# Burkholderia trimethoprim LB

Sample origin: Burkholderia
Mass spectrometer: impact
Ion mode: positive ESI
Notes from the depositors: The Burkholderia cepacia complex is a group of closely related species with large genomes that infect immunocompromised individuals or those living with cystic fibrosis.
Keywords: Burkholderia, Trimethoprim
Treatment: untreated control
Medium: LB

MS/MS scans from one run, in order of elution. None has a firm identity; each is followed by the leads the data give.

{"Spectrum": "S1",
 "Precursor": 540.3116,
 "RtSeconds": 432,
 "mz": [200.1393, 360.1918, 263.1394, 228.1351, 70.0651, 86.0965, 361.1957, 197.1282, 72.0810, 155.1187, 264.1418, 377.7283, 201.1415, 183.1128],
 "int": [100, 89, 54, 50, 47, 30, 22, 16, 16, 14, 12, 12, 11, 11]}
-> Fragments with one fitting formula: 155.1187 C8H15N2O+, 86.0965 C5H12N+, 72.0810 C4H10N+, 70.0651 C4H8N+. Possible markers: 86.0965 (leucine or isoleucine immonium), 70.0651 (proline immonium). No formula scored well. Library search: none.

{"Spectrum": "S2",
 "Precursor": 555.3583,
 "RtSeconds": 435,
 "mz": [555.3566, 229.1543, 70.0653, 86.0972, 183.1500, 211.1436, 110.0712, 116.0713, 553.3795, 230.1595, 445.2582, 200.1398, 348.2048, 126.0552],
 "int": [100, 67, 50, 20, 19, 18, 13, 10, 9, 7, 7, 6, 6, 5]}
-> Fragments with one fitting formula: 126.0552 C6H8NO2+, 116.0713 C5H10NO2+, 110.0712 C5H8N3+, 86.0972 C5H12N+, 70.0653 C4H8N+. Possible markers: 110.0712 (histidine immonium), 86.0972 (leucine or isoleucine immonium), 70.0653 (proline immonium). No formula scored well. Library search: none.

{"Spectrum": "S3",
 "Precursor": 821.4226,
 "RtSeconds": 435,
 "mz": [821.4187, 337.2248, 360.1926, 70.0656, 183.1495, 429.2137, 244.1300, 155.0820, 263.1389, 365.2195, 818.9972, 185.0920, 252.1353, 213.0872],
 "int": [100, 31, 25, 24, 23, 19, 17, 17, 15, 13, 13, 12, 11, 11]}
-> Best ion formula, uncertain: C41H57N8O10+.
Assigned peaks: 70.0656: C4H8N+; 155.0820: C7H11N2O2+; 185.0920: C8H13N2O3+; 252.1353: C12H18N3O3+; 263.1389: C14H19N2O3+; 821.4187: precursor
